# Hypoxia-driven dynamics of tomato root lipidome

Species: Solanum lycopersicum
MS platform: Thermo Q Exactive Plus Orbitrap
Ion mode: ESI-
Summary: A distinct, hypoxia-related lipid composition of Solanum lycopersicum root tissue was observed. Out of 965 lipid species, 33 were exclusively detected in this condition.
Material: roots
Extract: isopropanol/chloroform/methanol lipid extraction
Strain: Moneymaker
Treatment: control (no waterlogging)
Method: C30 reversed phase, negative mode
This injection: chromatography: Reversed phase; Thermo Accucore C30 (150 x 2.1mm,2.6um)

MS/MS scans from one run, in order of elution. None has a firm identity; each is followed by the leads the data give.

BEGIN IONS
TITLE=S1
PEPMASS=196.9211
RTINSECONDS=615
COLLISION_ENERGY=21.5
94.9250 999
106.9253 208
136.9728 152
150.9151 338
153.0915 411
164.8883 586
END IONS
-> Reads as inorganic or metal-containing ion. Confidence 0.80.

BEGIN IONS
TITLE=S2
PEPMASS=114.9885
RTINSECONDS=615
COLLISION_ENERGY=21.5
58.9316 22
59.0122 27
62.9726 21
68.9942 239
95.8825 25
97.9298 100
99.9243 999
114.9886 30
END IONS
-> Reads as inorganic or metal-containing ion. A better scan would help confirm this. Confidence 0.77. The spectrum may be mixed.

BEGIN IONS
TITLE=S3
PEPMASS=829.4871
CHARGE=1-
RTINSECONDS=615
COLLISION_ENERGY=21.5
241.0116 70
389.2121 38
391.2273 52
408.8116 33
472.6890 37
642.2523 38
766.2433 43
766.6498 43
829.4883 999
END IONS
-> Likely the lipid PI 34:4 (C43H75O13P, [M-H]-).

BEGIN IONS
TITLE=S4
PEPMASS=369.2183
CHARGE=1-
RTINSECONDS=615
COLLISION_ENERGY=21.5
61.0739 102
174.8855 116
185.8808 122
233.1665 646 C14H21N2O-
295.1812 999 C19H23N2O- (C3H6O2 lost)
END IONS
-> Best ion formula, uncertain: C22H29N2O3-. Confidence 0.71.

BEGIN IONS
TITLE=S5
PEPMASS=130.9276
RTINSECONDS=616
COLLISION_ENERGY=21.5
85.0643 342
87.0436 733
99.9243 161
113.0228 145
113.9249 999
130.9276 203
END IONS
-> Reads as inorganic or metal-containing ion. Confidence 0.80. The spectrum may be mixed.

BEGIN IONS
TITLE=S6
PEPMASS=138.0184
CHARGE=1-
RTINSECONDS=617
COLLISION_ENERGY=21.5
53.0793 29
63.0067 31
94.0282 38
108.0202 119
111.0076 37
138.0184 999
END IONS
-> Reads as inorganic or metal-containing ion. A better scan would help confirm this. Confidence 0.78.

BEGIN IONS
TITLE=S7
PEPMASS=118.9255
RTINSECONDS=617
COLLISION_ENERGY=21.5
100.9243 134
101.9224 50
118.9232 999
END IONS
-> Reads as inorganic or metal-containing ion. A better scan would help confirm this. Confidence 0.78. The spectrum may be mixed.

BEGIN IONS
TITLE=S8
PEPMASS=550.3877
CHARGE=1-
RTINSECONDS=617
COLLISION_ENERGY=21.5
112.9840 97
196.0371 69 C5H11NO5P-
353.3083 16
353.3424 657 C23H45O2-
550.3878 999 C28H57NO7P- precursor
END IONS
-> A weak lead: LPE 23:0, C28H58NO7P, [M-H]-. Confidence 0.55.

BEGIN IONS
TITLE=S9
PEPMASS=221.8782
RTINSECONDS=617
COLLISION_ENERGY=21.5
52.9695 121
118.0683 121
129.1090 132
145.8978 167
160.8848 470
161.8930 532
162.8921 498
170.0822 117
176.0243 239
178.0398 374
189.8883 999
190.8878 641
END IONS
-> Reads as inorganic or metal-containing ion. Confidence 0.80.

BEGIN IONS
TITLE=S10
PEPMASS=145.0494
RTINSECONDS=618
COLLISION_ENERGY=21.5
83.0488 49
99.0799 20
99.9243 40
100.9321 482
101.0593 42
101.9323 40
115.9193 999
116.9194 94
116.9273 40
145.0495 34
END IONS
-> Reads as inorganic or metal-containing ion. Confidence 0.80. The spectrum may be mixed.

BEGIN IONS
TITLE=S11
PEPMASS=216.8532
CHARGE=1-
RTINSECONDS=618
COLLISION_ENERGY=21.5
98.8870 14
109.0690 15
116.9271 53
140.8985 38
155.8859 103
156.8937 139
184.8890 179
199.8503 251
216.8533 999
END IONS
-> Reads as inorganic or metal-containing ion. Confidence 0.80.

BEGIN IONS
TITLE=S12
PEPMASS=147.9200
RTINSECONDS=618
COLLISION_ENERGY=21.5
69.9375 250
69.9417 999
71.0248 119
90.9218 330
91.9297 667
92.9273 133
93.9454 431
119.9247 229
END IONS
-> Reads as inorganic or metal-containing ion. Confidence 0.80.

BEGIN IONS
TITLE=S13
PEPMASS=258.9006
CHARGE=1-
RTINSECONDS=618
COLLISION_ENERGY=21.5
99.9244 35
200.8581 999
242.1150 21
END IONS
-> Reads as inorganic or metal-containing ion. Confidence 0.65.

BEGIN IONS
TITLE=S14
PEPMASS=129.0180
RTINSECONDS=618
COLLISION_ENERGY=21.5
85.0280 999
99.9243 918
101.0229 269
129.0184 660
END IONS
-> Reads as inorganic or metal-containing ion. A better scan would help confirm this. Confidence 0.78. The spectrum may be mixed.

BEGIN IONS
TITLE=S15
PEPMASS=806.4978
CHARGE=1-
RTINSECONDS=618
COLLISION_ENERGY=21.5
277.2172 999 C18H29O2-
277.2485 33
528.2756 26
546.2834 30
760.4579 31
806.4980 481 C44H73NO10P- precursor
END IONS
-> Likely the lipid PS 38:6 (C44H74NO10P, [M-H]-). Confidence 0.82.

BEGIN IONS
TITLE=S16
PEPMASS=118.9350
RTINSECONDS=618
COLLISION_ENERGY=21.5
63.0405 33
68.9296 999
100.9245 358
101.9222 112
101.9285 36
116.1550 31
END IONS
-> Reads as inorganic or metal-containing ion. A better scan would help confirm this. Confidence 0.78. The spectrum may be mixed.

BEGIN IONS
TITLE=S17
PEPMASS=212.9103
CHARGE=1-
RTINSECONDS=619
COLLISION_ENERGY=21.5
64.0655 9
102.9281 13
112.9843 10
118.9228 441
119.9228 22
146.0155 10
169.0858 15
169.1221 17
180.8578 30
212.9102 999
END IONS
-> Reads as inorganic or metal-containing ion. Confidence 0.80.

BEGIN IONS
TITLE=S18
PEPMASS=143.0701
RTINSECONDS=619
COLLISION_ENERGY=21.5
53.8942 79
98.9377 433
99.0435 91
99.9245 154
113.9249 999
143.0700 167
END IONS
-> Reads as inorganic or metal-containing ion. Confidence 0.80. The spectrum may be mixed.

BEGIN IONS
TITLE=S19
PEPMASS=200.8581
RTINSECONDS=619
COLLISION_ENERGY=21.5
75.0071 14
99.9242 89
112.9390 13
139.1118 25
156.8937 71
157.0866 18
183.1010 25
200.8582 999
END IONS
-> Reads as inorganic or metal-containing ion. Confidence 0.80. The spectrum may be mixed.

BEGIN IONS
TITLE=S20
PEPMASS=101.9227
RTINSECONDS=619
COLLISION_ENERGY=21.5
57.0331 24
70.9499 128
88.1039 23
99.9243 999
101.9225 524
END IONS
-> Reads as inorganic or metal-containing ion. Confidence 0.65. The spectrum may be mixed.

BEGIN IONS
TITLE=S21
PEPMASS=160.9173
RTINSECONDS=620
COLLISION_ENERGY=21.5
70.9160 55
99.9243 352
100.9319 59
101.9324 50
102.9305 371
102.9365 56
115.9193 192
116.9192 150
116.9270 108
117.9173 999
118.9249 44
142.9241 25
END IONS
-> Reads as inorganic or metal-containing ion. Confidence 0.80. The spectrum may be mixed.

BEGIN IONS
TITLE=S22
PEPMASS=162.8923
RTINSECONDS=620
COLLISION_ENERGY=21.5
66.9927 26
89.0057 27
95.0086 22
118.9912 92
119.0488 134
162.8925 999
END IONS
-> Reads as inorganic or metal-containing ion. A better scan would help confirm this. Confidence 0.78. The spectrum may be mixed.
